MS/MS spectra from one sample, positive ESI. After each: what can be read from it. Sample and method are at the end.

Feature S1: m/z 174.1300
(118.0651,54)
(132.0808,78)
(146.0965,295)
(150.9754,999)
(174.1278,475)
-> Ion formula probably C9H20NS+. The call may need more than this one scan. Some main peaks are unassigned, so the spectrum may be mixed. Eluted at 10.4 min.

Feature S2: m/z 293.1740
(111.0439,96) C6H7O2+
(153.0545,141) C8H9O3+
(163.0388,52) C9H7O3+
(181.0493,371) C9H9O4+
(191.1064,103) C12H15O2+
(195.1013,60) C11H15O3+
(209.1171,478) C12H17O3+
(219.1016,94) C13H15O3+
(237.1119,999) C13H17O4+
(293.1740,389) C17H25O4+ precursor
-> Ion C17H25O4+, likely [M+H]+ of C17H24O4; structure open. Eluted at 10.4 min.

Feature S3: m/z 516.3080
(79.0544,60) C6H7+
(81.0700,144) C6H9+
(91.0542,49) C7H7+
(93.0699,88) C7H9+
(95.0855,118) C7H11+
(105.0700,55) C8H9+
(107.0856,67) C8H11+
(119.0855,58) C9H11+
(121.1012,81) C9H13+
(133.1012,51) C10H13+
(135.1168,41) C10H15+
(156.0421,57) C3H11NO4P+
(361.2740,999) C23H37O3+
-> Ion formula probably C26H47NO7P+. Eluted at 10.5 min.

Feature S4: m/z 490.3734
(104.1070,999) C5H14NO+
(132.1019,175) C6H14NO2+
(490.3738,917) C26H52NO7+ precursor
-> Likely LDGCC 16:0, CCCCCCCCCCCCCCCC(=O)OCC(O)COC(OCC[N+](C)(C)C)C(=O)[O-] or a close isomer (C26H51NO7, [M+H]+). Eluted at 10.6 min.
Ranked candidates for C26H51NO7 [M+H]+: LDGCC 16:0, CCCCCCCCCCCCCCCC(=O)OCC(O)COC(OCC[N+](C)(C)C)C(=O)[O-] 84% | none of these 16%

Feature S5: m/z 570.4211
(89.0598,69) C4H9O2+
(133.0860,49) C6H13O3+
(155.0190,40) C3H7O7+
(171.0141,192) C3H7O8+
(172.0136,67)
(227.2007,999) C14H27O2+
-> Likely CCCCCCCCCCCC(=O)OCCOCCOCCOCCOCCOCCOCCOCCO or a close isomer (C28H56O10, [M+NH4]+). Eluted at 10.6 min.
Ranked candidates for C28H56O10 [M+NH4]+: CCCCCCCCCCCC(=O)OCCOCCOCCOCCOCCOCCOCCOCCO 73% | none of these 27%

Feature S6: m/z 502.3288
(76.0759,107) C3H10NO+
(81.0699,18) C6H9+
(89.0597,120)
(95.0853,25) C7H11+
(121.0649,59) C8H9O+
(133.0858,88)
(138.0313,31) C3H9NO3P+
(156.0421,201) C3H11NO4P+
(165.0907,72) C10H13O2+
(247.2068,17) C17H27O+
(291.2313,23) C19H31O2+
(359.2067,66)
(485.3443,30)
(502.3291,999) C26H49NO6P+ precursor
-> Ion formula probably C26H49NO6P+. Eluted at 10.6 min.

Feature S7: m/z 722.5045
(85.1013,208) C6H13+
(87.0442,222) C4H7O2+
(89.0598,999) C4H9O2+
(121.0649,147) C8H9O+
(131.0702,81) C6H11O3+
(133.0860,605) C6H13O3+
(147.0801,87) C10H11O+
(149.0961,56) C10H13O+
(165.0912,72) C10H13O2+
(177.1125,176) C8H17O4+
(247.2055,257) C17H27O+
(291.2316,365) C19H31O2+
(335.2592,53) C21H35O3+
(722.5004,56) C37H72NO12+ precursor
-> Tentatively CCCCCCCCCc1ccc(OCCOCCOCCOCCOCCOCCOCCOCCOCCOCCOCCO)cc1 or a related isomer (C37H68O12, [M+NH4]+). Eluted at 10.6 min.
Ranked candidates for C37H68O12 [M+NH4]+: CCCCCCCCCc1ccc(OCCOCCOCCOCCOCCOCCOCCOCCOCCOCCOCCO)cc1 37% | CCCCCCC(C)(C)c1ccc(OCCOCCOCCOCCOCCOCCOCCOCCOCCOCCOCCO)cc1 11% | CCC(C)CCC(CC)c1ccc(OCCOCCOCCOCCOCCOCCOCCOCCOCCOCCOCCO)cc1 6% | none of these 46%

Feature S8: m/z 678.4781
(85.1013,206) C6H13+
(87.0441,212) C4H7O2+
(89.0597,999) C4H9O2+
(121.0647,175) C8H9O+
(131.0704,93) C6H11O3+
(133.0859,720) C6H13O3+
(147.0804,97) C10H11O+
(149.0962,74) C10H13O+
(165.0908,101) C10H13O2+
(177.1122,200) C8H17O4+
(247.2057,248) C17H27O+
(291.2314,336) C19H31O2+
(335.2570,63) C21H35O3+
(661.4561,77) C35H65O11+
-> Tentatively CCCCCCCCCc1ccc(OCCOCCOCCOCCOCCOCCOCCOCCOCCOCCO)cc1 or a related isomer (C35H64O11, [M+NH4]+). Likely class: Phenol ethers. Eluted at 10.6 min.
Ranked candidates for C35H64O11 [M+NH4]+: CCCCCCCCCc1ccc(OCCOCCOCCOCCOCCOCCOCCOCCOCCOCCO)cc1 18% | CCCCCCC(C)(C)c1ccc(OCCOCCOCCOCCOCCOCCOCCOCCOCCOCCO)cc1 14% | CC(C)CC(C)CC(C)c1ccc(OCCOCCOCCOCCOCCOCCOCCOCCOCCOCCO)cc1 6% | none of these 62%

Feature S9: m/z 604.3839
(87.0441,363) C4H7O2+
(121.0648,169) C8H9O+
(163.0755,121) C10H11O2+
(177.1275,999) C12H17O+ (*Cc1cc(C)c(O)c(C(C)(C)C)c1)
(207.1017,563) C12H15O3+
(219.1381,75) C14H19O2+ (*C(=O)CCc1cc(C)c(O)c(C(C)(C)C)c1)
(263.1640,601) C16H23O3+ (*CCOC(=O)CCc1cc(C)c(O)c(C(C)(C)C)c1)
-> Likely Cc1cc(CCC(=O)OCCOCCOCCOC(=O)CCc2cc(C)c(O)c(C(C)(C)C)c2)cc(C(C)(C)C)c1O (C34H50O8, [M+NH4]+). Likely class: Benzene and substituted derivatives. Eluted at 10.7 min.
Ranked candidates for C34H50O8 [M+NH4]+: Cc1cc(CCC(=O)OCCOCCOCCOC(=O)CCc2cc(C)c(O)c(C(C)(C)C)c2)cc(C(C)(C)C)c1O 85% | none of these 15%

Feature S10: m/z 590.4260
(85.1013,193) C6H13+
(87.0441,147) C4H7O2+
(89.0597,999)
(121.0649,268) C8H9O+
(133.0860,750)
(147.0804,120) C10H11O+
(149.0960,101) C10H13O+
(165.0910,207) C10H13O2+
(177.1124,207)
(209.1168,99) C12H17O3+
(247.2057,262) C17H27O+
(291.2314,454) C19H31O2+
(447.2576,87) C22H39O9+
(573.4004,171) C31H57O9+
-> Tentatively CCCCCCCCCc1ccc(OCCOCCOCCOCCOCCOCCOCCOCCO)cc1 or a related isomer (C31H56O9, [M+NH4]+). Likely class: Phenol ethers. Eluted at 10.7 min.
Ranked candidates for C31H56O9 [M+NH4]+: CCCCCCCCCc1ccc(OCCOCCOCCOCCOCCOCCOCCOCCO)cc1 30% | CCCCCCC(C)(C)c1ccc(OCCOCCOCCOCCOCCOCCOCCOCCO)cc1 20% | none of these 50%

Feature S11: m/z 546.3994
(85.1013,200) C6H13+
(87.0442,118) C4H7O2+
(89.0598,999)
(121.0648,355) C8H9O+
(133.0859,643)
(147.0806,109) C10H11O+
(165.0912,256) C10H13O2+
(177.1120,213)
(209.1174,111) C12H17O3+
(247.2058,281) C17H27O+
(291.2313,382) C19H31O2+
(335.2568,85)
(403.2322,216) C20H35O8+
(529.3747,231) C29H53O8+
-> Tentatively CCCCCCCCCc1ccc(OCCOCCOCCOCCOCCOCCOCCO)cc1 or a related isomer (C29H52O8, [M+NH4]+). Likely class: Benzene and substituted derivatives. Eluted at 10.7 min.
Ranked candidates for C29H52O8 [M+NH4]+: CCCCCCCCCc1ccc(OCCOCCOCCOCCOCCOCCOCCO)cc1 22% | CCCCCCC(C)(C)c1ccc(OCCOCCOCCOCCOCCOCCOCCO)cc1 18% | none of these 60%

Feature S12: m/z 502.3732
(85.1013,192) C6H13+
(87.0444,98) C4H7O2+
(89.0598,999)
(121.0648,494) C8H9O+
(133.0860,699)
(147.0804,122) C10H11O+
(149.0963,77) C10H13O+
(165.0913,387) C10H13O2+
(177.1121,198)
(209.1170,154) C12H17O3+
(247.2058,230) C17H27O+
(291.2319,390)
(359.2068,487) C18H31O7+
(485.3465,325) C27H49O7+
-> Tentatively CCCCCCCCCc1ccc(OCCOCCOCCOCCOCCOCCO)cc1 or a related isomer (C27H48O7, [M+NH4]+). Likely class: Benzene and substituted derivatives. Eluted at 10.7 min.
Ranked candidates for C27H48O7 [M+NH4]+: CCCCCCC(C)(C)c1ccc(OCCOCCOCCOCCOCCOCCO)cc1 21% | CCCCCCCCCc1ccc(OCCOCCOCCOCCOCCOCCO)cc1 14% | none of these 65%

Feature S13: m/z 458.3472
(85.1012,183) C6H13+
(89.0598,768)
(93.0699,42) C7H9+
(121.0648,686) C8H9O+
(133.0859,582)
(147.0807,125) C10H11O+
(165.0912,519) C10H13O2+
(177.1126,77)
(209.1176,150) C12H17O3+
(247.2056,178) C17H27O+
(291.2311,200)
(315.1801,999) C16H27O6+
(441.3224,245) C25H45O6+
-> Tentatively CCCCCCCCCc1ccc(OCCOCCOCCOCCOCCO)cc1 or a related isomer (C25H44O6, [M+NH4]+). Eluted at 10.7 min.
Ranked candidates for C25H44O6 [M+NH4]+: CCCCCCC(C)(C)c1ccc(OCCOCCOCCOCCOCCO)cc1 28% | CCCCCCCCCc1ccc(OCCOCCOCCOCCOCCO)cc1 14% | none of these 58%

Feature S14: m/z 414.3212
(85.1014,215) C6H13+
(89.0597,528)
(93.0700,55) C7H9+
(121.0648,800) C8H9O+
(133.0860,282)
(165.0913,533) C10H13O2+
(177.1125,55)
(209.1171,135) C12H17O3+
(271.1538,999) C14H23O5+
(271.1816,50)
(291.2313,90)
(366.4093,101)
(396.4202,375)
(397.2937,109) C23H41O5+
-> Ion C23H44NO5+, likely [M+NH4]+ of C23H40O5; structure open. Eluted at 10.7 min.
Ranked candidates for C23H40O5 [M+NH4]+: CCCCCCC(C)(C)c1ccc(OCCOCCOCCOCCO)cc1 30% | none of these 70%

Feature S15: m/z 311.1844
(81.0701,107) C6H9+
(83.0854,77) C6H11+
(95.0855,301) C7H11+
(105.0704,90) C8H9+
(109.1011,98) C8H13+
(121.1013,64) C9H13+
(123.1175,91) C9H15+
(184.8874,104)
(209.1174,999) C12H17O3+
(218.1543,71)
(237.1116,900) C13H17O4+
(255.1206,102)
(293.1744,65) C17H25O4+
(293.2469,454)
-> Ion C17H27O5+, likely [M+H]+ of C17H26O5; structure open. Eluted at 10.7 min.

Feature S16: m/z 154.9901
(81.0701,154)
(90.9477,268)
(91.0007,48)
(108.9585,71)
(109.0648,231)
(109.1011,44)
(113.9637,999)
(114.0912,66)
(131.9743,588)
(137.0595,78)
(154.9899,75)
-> Probably not a sample metabolite as such: iron adduct ion, FeC4H7N2O+. Eluted at 10.8 min.

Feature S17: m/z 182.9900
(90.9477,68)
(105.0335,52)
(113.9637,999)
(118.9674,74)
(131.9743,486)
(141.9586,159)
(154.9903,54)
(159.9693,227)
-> Likely inorganic or metal-containing ion. Eluted at 10.8 min.

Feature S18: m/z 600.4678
(85.1013,158) C6H13+
(87.0441,62) C4H7O2+
(89.0598,999) C4H9O2+
(117.0910,79) C6H13O2+
(133.0859,554) C6H13O3+
(177.1120,173) C8H17O4+
(257.2479,70) C16H33O2+
(301.2731,52) C18H37O3+
(583.4409,86) C30H63O10+
-> Tentatively CCCCCCCCCCOCC(C)OCC(C)OCCOCCOCCOCCOCCOCCOCCO or a related isomer (C30H62O10, [M+NH4]+). Likely class: Organooxygen compounds. Eluted at 10.8 min.
Ranked candidates for C30H62O10 [M+NH4]+: CCCCCCCCCCOCC(C)OCC(C)OCCOCCOCCOCCOCCOCCOCCO 50% | Polidocanol, CCCCCCCCCCCCOCCOCCOCCOCCOCCOCCOCCOCCOCCO 3% | none of these 47%

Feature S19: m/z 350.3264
(85.1013,622) C6H13+
(89.0597,689)
(99.1169,62) C7H15+
(107.0702,42) C4H11O3+
(113.1326,63) C8H17+
(133.0861,222)
(151.0966,999) C6H15O4+
(185.1528,53) C11H21O2+
(333.3001,248) C19H41O4+
-> Tentatively 2-[2-(2-tridecoxyethoxy)ethoxy]ethanol, CCCCCCCCCCCCCOCCOCCOCCO or a related isomer (C19H40O4, [M+NH4]+). Eluted at 10.8 min.
Ranked candidates for C19H40O4 [M+NH4]+: 2-[2-(2-tridecoxyethoxy)ethoxy]ethanol, CCCCCCCCCCCCCOCCOCCOCCO 57% | none of these 43%

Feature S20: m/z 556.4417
(85.1013,171) C6H13+
(87.0440,45) C4H7O2+
(89.0597,999) C4H9O2+
(117.0909,54) C6H13O2+
(133.0859,545) C6H13O3+
(177.1122,189) C8H17O4+
(257.2470,84) C16H33O2+
(371.2280,54) C16H35O9+
(539.4157,88) C28H59O9+
-> Tentatively Octaethylene glycol monododecyl ether, CCCCCCCCCCCCOCCOCCOCCOCCOCCOCCOCCOCCO or a related isomer (C28H58O9, [M+NH4]+). Likely class: Organooxygen compounds. Eluted at 10.9 min.
Ranked candidates for C28H58O9 [M+NH4]+: Octaethylene glycol monododecyl ether, CCCCCCCCCCCCOCCOCCOCCOCCOCCOCCOCCOCCO 58% | none of these 42%

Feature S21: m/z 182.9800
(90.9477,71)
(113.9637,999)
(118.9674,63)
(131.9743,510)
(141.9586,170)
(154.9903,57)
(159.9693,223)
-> Likely inorganic or metal-containing ion. Eluted at 10.9 min.

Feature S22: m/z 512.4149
(85.1013,164) C6H13+
(89.0598,999) C4H9O2+
(117.0912,61) C6H13O2+
(133.0860,512) C6H13O3+
(177.1122,170) C8H17O4+
(257.2473,60) C16H33O2+
(301.2726,41)
(327.2014,82) C14H31O8+
(495.3896,118) C26H55O8+
-> Likely Dodecylheptaglycol, CCCCCCCCCCCCOCCOCCOCCOCCOCCOCCOCCO or a close isomer (C26H54O8, [M+NH4]+). Eluted at 10.9 min.
Ranked candidates for C26H54O8 [M+NH4]+: Dodecylheptaglycol, CCCCCCCCCCCCOCCOCCOCCOCCOCCOCCOCCO 70% | none of these 30%

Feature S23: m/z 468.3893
(85.1013,163) C6H13+
(89.0598,999)
(133.0860,537)
(177.1122,167)
(257.2475,66) C16H33O2+
(283.1747,141) C12H27O7+
(451.3630,194) C24H51O7+
-> Ion C24H54NO7+, likely [M+NH4]+ of C24H50O7; structure open. Eluted at 10.9 min.
Ranked candidates for C24H50O7 [M+NH4]+: Hexaethylene glycol monododecyl ether, CCCCCCCCCCCCOCCOCCOCCOCCOCCOCCO 38% | CCCCCCCCCCC(C)OCCOCCOCCOCCOCCOCCO (in silico) 5% | none of these 57%

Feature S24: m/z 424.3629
(85.1013,170) C6H13+
(89.0598,999)
(133.0860,537)
(177.1122,117)
(239.1490,197) C10H23O6+
(257.2476,47)
(407.3369,282) C22H47O6+
-> Likely Laureth-5, CCCCCCCCCCCCOCCOCCOCCOCCOCCO or a close isomer (C22H46O6, [M+NH4]+). Likely class: Organooxygen compounds. Eluted at 10.9 min.
Ranked candidates for C22H46O6 [M+NH4]+: Laureth-5, CCCCCCCCCCCCOCCOCCOCCOCCOCCO 82% | none of these 18%

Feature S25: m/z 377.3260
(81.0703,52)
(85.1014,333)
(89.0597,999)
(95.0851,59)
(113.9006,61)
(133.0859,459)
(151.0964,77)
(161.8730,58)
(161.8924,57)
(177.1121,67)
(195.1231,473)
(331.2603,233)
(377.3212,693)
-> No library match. Tentative formulas, best first: C21H45O5+, score 0.87. If right, neutral C21H44O5, [M+H]+. Under C21H45O5+: main product ions: 195.1231 C8H19O5+, 151.0964 C6H15O4+, 95.0851 C7H11+, 85.1014 C6H13+, 81.0703 C6H9+. Eluted at 10.9 min.

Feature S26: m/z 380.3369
(85.1013,170) C6H13+
(89.0598,999)
(107.0703,70) C4H11O3+
(133.0860,420)
(151.0966,66) C6H15O4+
(177.1121,101)
(195.1228,369) C8H19O5+
(363.3109,384) C20H43O5+
-> Likely 3,6,9,12-Tetraoxatetracosan-1-ol, CCCCCCCCCCCCOCCOCCOCCOCCO or a close isomer (C20H42O5, [M+NH4]+). Likely class: Organooxygen compounds. Eluted at 10.9 min.
Ranked candidates for C20H42O5 [M+NH4]+: 3,6,9,12-Tetraoxatetracosan-1-ol, CCCCCCCCCCCCOCCOCCOCCOCCO 83% | 2-[2-[2-[2-(3-methylundecoxy)ethoxy]ethoxy]ethoxy]ethanol, CCCCCCCCC(C)CCOCCOCCOCCOCCO 6% | none of these 11%

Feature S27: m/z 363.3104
(85.1014,146) C6H13+
(89.0598,999)
(107.0700,96) C4H11O3+
(133.0861,397)
(151.0969,81) C6H15O4+
(177.1123,49)
(195.1226,215) C8H19O5+
(251.0467,652)
-> Tentatively 3,6,9,12-Tetraoxatetracosan-1-ol, CCCCCCCCCCCCOCCOCCOCCOCCO or a related isomer (C20H42O5, [M+H]+). Likely class: Organooxygen compounds. Eluted at 10.9 min.
Ranked candidates for C20H42O5 [M+H]+: 3,6,9,12-Tetraoxatetracosan-1-ol, CCCCCCCCCCCCOCCOCCOCCOCCO 69% | 2-[2-[2-[2-(3-methylundecoxy)ethoxy]ethoxy]ethoxy]ethanol, CCCCCCCCC(C)CCOCCOCCOCCOCCO 4% | none of these 27%

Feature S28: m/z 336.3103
(85.1013,169) C6H13+
(89.0597,999)
(107.0703,66) C4H11O3+
(133.0859,290)
(151.0966,755) C6H15O4+
(319.2835,205) C18H39O4+
-> Likely Triethylene Glycol Monododecyl Ether, CCCCCCCCCCCCOCCOCCOCCO or a close isomer (C18H38O4, [M+NH4]+). Likely class: Organooxygen compounds. Eluted at 10.9 min.
Ranked candidates for C18H38O4 [M+NH4]+: Triethylene Glycol Monododecyl Ether, CCCCCCCCCCCCOCCOCCOCCO 72% | 2-[2-[2-(10-methylundecoxy)ethoxy]ethoxy]ethanol, CC(C)CCCCCCCCCOCCOCCOCCO 6% | 2-[2-[2-(3-methylundecoxy)ethoxy]ethoxy]ethanol, CCCCCCCCC(C)CCOCCOCCOCCO 5% | 2-[2-[2-(9-methylundecoxy)ethoxy]ethoxy]ethanol, CCC(C)CCCCCCCCOCCOCCOCCO 4% | 2-[2-[2-(5-methylundecoxy)ethoxy]ethoxy]ethanol, CCCCCCC(C)CCCCOCCOCCOCCO 3% | none of these 10%

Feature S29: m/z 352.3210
(81.0700,986) C6H9+
(83.0857,155) C6H11+
(95.0855,999) C7H11+
(97.1012,152) C7H13+
(109.1012,649) C8H13+
(121.1012,148) C9H13+
(123.1168,408) C9H15+
(135.1167,117) C10H15+
(137.1326,200) C10H17+
(141.1273,142) C9H17O+
(161.1323,103) C12H17+
(317.2835,146) C22H37O+
(335.2942,982) C22H39O2+
(352.3214,235) C22H42NO2+ precursor
-> A weak lead: FA 22:3, C22H38O2, [M+NH4]+. Eluted at 11.0 min.

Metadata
Source given for the study: environmental samples
Instrument: Q Exactive
Study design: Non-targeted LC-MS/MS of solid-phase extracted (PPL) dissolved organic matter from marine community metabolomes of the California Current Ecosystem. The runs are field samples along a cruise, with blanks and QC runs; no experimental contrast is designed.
This injection: extract: PPL solid-phase extraction, methanol elution; method: C18 reverse phase, positive ESI, Q Exactive; material: seawater dissolved organic matter
Study: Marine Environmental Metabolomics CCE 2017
